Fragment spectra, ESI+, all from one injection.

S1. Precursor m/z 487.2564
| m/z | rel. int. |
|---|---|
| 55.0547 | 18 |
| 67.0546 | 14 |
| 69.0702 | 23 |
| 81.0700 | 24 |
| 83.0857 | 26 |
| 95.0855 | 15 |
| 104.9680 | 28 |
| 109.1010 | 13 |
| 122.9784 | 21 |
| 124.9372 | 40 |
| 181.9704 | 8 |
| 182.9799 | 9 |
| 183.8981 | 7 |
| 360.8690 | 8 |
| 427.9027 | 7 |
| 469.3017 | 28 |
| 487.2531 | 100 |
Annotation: Fragments with one fitting formula: 109.1010 C8H13+, 95.0855 C7H11+, 83.0857 C6H11+, 81.0700 C6H9+, 69.0702 C5H9+, 67.0546 C5H7+. Retention time: 9.1 min.

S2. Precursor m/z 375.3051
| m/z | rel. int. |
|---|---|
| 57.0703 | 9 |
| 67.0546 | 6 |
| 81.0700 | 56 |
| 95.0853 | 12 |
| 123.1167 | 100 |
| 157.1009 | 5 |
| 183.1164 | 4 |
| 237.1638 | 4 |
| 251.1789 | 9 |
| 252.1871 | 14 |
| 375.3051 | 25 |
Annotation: Tentative composition C28H39+. Retention time: 9.1 min.
Peaks:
m/z 375.3051 C28H39+ precursor
m/z 252.1871 C19H24+•
m/z 251.1789 C19H23+
m/z 237.1638 C18H21+
m/z 183.1164 C14H15+
m/z 157.1009 C12H13+
m/z 123.1167 C9H15+
m/z 95.0853 C7H11+
m/z 81.0700 C6H9+
m/z 67.0546 C5H7+
m/z 57.0703 C4H9+

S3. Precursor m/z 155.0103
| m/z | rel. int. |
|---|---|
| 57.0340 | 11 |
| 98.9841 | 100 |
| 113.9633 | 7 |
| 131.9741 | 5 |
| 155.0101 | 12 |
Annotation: The ion is C3H8O5P+. Retention time: 9.1 min.
Peaks:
m/z 155.0101 C3H8O5P+ precursor
m/z 98.9841 H4O4P+ loss of C3H4O
m/z 57.0340 C3H5O+ loss of H3PO4
Candidates, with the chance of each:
30% Glycerol 3-phosphate, O=P(O)(O)OCC(O)CO as [M+H-H2O]+
4% glycerol 1,2-cyclic phosphate, O=P1(O)OCC(CO)O1 as [M+H]+
66% other

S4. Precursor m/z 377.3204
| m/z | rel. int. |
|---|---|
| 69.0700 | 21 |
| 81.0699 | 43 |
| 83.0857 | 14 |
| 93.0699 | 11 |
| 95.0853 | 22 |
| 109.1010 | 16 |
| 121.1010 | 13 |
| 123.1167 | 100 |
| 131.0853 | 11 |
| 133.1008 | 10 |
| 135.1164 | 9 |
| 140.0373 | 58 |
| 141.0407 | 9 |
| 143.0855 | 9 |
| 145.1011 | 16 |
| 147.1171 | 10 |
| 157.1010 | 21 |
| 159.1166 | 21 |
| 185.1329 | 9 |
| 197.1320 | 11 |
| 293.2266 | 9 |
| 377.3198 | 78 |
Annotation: The ion is C28H41+. A better scan would help confirm this. Retention time: 9.4 min.
Peaks:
m/z 377.3198 C28H41+ precursor
m/z 293.2266 C22H29+ loss of C6H12
m/z 197.1320 C15H17+
m/z 185.1329 C14H17+
m/z 159.1166 C12H15+
m/z 157.1010 C12H13+
m/z 147.1171 C11H15+
m/z 145.1011 C11H13+
m/z 143.0855 C11H11+
m/z 135.1164 C10H15+
m/z 133.1008 C10H13+
m/z 131.0853 C10H11+
m/z 123.1167 C9H15+
m/z 109.1010 C8H13+
m/z 95.0853 C7H11+
m/z 93.0699 C7H9+
m/z 83.0857 C6H11+
m/z 81.0699 C6H9+
m/z 69.0700 C5H9+

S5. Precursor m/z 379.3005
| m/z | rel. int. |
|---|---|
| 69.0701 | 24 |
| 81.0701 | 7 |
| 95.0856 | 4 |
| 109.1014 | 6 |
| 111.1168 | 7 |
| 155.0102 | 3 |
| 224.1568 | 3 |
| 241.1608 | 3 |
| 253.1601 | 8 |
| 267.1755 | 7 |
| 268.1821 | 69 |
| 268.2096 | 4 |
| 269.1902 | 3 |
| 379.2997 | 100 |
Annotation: Fragments with one fitting formula: 111.1168 C8H15+, 109.1014 C8H13+, 95.0856 C7H11+, 81.0701 C6H9+, 69.0701 C5H9+. Retention time: 9.5 min.

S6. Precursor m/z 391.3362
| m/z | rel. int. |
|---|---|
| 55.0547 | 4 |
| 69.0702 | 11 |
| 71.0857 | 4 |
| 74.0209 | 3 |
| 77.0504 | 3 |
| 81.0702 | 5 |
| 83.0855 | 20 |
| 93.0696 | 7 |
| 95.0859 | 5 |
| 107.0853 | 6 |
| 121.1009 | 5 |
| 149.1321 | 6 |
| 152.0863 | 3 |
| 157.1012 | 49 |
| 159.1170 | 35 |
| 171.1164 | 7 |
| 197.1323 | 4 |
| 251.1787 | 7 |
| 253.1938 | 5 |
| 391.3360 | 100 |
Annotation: Tentative formulas, best first: C29H43+, score 0.79. Under C29H43+: peaks explained: 251.1787 C19H23+, 197.1323 C15H17+, 171.1164 C13H15+, 159.1170 C12H15+, 157.1012 C12H13+, 149.1321 C11H17+, 107.0853 C8H11+, 95.0859 C7H11+, 93.0696 C7H9+, 83.0855 C6H11+, 81.0702 C6H9+, 71.0857 C5H11+, 69.0702 C5H9+, 55.0547 C4H7+. Retention time: 10.2 min.

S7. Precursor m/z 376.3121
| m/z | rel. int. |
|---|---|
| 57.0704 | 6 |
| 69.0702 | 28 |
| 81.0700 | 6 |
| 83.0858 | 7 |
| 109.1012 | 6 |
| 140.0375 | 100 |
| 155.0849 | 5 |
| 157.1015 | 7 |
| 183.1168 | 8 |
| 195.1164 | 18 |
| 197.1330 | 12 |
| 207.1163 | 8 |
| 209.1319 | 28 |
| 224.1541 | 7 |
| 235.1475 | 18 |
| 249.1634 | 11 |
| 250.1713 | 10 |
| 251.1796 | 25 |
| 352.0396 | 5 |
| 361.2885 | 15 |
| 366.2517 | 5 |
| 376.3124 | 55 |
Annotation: Fragments with one fitting formula: 157.1015 C12H13+, 109.1012 C8H13+, 83.0858 C6H11+, 81.0700 C6H9+, 69.0702 C5H9+. Retention time: 10.7 min.

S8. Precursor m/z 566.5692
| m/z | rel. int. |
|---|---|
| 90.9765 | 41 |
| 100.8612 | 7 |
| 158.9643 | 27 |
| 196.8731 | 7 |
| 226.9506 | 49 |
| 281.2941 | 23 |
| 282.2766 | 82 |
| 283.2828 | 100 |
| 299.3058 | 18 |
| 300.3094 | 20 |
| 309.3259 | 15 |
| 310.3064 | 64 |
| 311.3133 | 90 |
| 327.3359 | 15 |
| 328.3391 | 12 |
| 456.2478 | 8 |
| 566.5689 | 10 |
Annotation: The ion is C36H73N2O2+. The selected precursor is its M+1 isotope peak. Retention time: 10.9 min.

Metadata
Source given for the study: environmental samples
Acquired on: Q Exactive
Run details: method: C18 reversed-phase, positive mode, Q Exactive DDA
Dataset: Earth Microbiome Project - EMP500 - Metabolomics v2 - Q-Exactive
